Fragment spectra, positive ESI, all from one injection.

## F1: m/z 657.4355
{"peaks": [[267.1215,100,"C14H19O5+"],[323.1840,93,"C18H27O5+"],[415.1734,23,"C23H27O7+"],[259.1680,19,"C17H23O2+"],[163.1121,19,"C11H15O+"],[324.1864,18],[527.2999,15,"C31H43O7+"],[471.2355,14,"C27H35O7+"],[219.1740,14,"C15H23O+"],[268.1254,13]]}
[M+H]+ of C39H60O8; best candidate, uncertain: CC(C)(C)c1cc(CCC(=O)OCC(CO)(CO)COC(=O)CCc2cc(C(C)(C)C)c(O)c(C(C)(C)C)c2)cc(C(C)(C)C)c1O. Class: Benzene and substituted derivatives. Retention 7.5 min.
Chance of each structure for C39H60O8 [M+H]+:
- CC(C)(C)c1cc(CCC(=O)OCC(CO)(CO)COC(=O)CCc2cc(C(C)(C)C)c(O)c(C(C)(C)C)c2)cc(C(C)(C)C)c1O (65%)
- CC(C)(C)c1cc(CCC(=O)OCC(C)(COC(=O)CCc2cc(C(C)(C)C)c(O)c(C(C)(C)C)c2)C(O)O)cc(C(C)(C)C)c1O (7%)
- none of these (28%)

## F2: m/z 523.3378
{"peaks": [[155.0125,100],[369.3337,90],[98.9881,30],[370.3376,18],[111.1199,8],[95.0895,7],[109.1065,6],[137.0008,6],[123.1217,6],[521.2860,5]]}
Ion formula probably C26H52O8P+. This ion alone may not settle the call. Retention 7.5 min.

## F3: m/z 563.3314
{"peaks": [[195.0029,100,"C3H9NaO6P+"],[369.3335,51],[563.3320,41,"C26H53NaO9P+ (precursor)"],[176.9933,40,"C3H7NaO5P+"],[269.0395,20],[370.3387,14],[471.2828,9,"C23H45NaO6P+"],[489.2882,8],[196.0057,6]]}
Tentatively the lipid LPG 20:0 (C26H53O9P, [M+Na]+). Retention 7.5 min.

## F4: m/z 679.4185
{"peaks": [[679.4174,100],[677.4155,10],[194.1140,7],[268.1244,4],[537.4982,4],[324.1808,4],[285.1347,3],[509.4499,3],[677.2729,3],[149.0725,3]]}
Composition C39H60NaO8+; not identified further. This ion alone may not settle the call. Retention 7.5 min.

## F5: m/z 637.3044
{"peaks": [[581.2411,100,"C29H43O8P2+"],[337.0218,69],[393.0838,63,"C15H23O8P2+"],[525.1799,57,"C25H35O8P2+"],[582.2467,35],[637.3060,21,"C33H51O8P2+ (precursor)"],[526.1837,17],[469.1167,15,"C21H27O8P2+"],[239.0469,14],[147.1176,14,"C11H15+"]]}
Ion formula probably C33H51O8P2+. Retention 7.5 min.
Chance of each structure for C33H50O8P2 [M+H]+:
- CC(C)(C)c1ccc(OP2(=O)OCC3(CO2)COP(=O)(Oc2ccc(C(C)(C)C)cc2C(C)(C)C)OC3)c(C(C)(C)C)c1 (47%)
- none of these (53%)

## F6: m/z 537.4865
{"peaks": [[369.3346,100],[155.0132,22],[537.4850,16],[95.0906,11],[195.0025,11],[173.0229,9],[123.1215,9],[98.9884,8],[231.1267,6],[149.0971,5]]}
Tentative formulas, best first: C34H65O4+ (45% of fragment height). The first would be C34H64O4 as [M+H]+. If C34H65O4+: peaks explained: 369.3346 C23H45O3+, 149.0971 C10H13O+. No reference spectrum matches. Retention 7.5 min.

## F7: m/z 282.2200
{"peaks": [[282.2200,100,"C20H28N+ (precursor)"],[134.0982,56,"C9H12N+"],[211.1345,13],[210.1275,7,"C15H16N+"],[135.1018,4],[212.1385,3]]}
[M+H]+ of C20H27N; best candidate, uncertain: N-phenyl-4-(2,4,4-trimethylpentan-2-yl)aniline, CC(C)(C)CC(C)(C)c1ccc(Nc2ccccc2)cc1. Class: Benzene and substituted derivatives. Retention 7.6 min.
Chance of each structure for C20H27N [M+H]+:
- N-phenyl-4-(2,4,4-trimethylpentan-2-yl)aniline, CC(C)(C)CC(C)(C)c1ccc(Nc2ccccc2)cc1 (58%)
- DBDPA, CC(C)(C)c1ccc(Nc2ccc(C(C)(C)C)cc2)cc1 (10%)
- 4-(2-methylheptan-2-yl)-N-phenylaniline, CCCCCC(C)(C)c1ccc(Nc2ccccc2)cc1 (6%)
- none of these (26%)

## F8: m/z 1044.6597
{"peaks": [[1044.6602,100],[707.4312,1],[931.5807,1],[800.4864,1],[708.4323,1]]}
Likely Surfactin B, CC(C)CCCCCCCCC1CC(=O)NC(CCC(=O)O)C(=O)NC(CC(C)C)C(=O)NC(CC(C)C)C(=O)NC(C(C)C)C(=O)NC(CC(=O)O)C(=O)NC(CC(C)C)C(=O)NC(CC(C)C)C(=O)O1 or a close isomer (C52H91N7O13, [M+Na]+). Class: Peptidomimetics. This scan alone may not settle the call. Retention 7.6 min.
Chance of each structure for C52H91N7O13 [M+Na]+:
- Surfactin B, CC(C)CCCCCCCCC1CC(=O)NC(CCC(=O)O)C(=O)NC(CC(C)C)C(=O)NC(CC(C)C)C(=O)NC(C(C)C)C(=O)NC(CC(=O)O)C(=O)NC(CC(C)C)C(=O)NC(CC(C)C)C(=O)O1 (42%)
- Surfactin, CCCCCCCCCCCC1CC(=O)NC(CCC(=O)O)C(=O)NC(CC(C)C)C(=O)NC(CC(C)C)C(=O)NC(C(C)C)C(=O)NC(CC(=O)O)C(=O)NC(CC(C)C)C(=O)NC(CC(C)C)C(=O)O1 (4%)
- none of these (54%)

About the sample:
Sample origin: Bacillus subtilis
Mass spectrometer: maXis
This injection: strain: EA-CB0015; genotype: morphotype S
Project: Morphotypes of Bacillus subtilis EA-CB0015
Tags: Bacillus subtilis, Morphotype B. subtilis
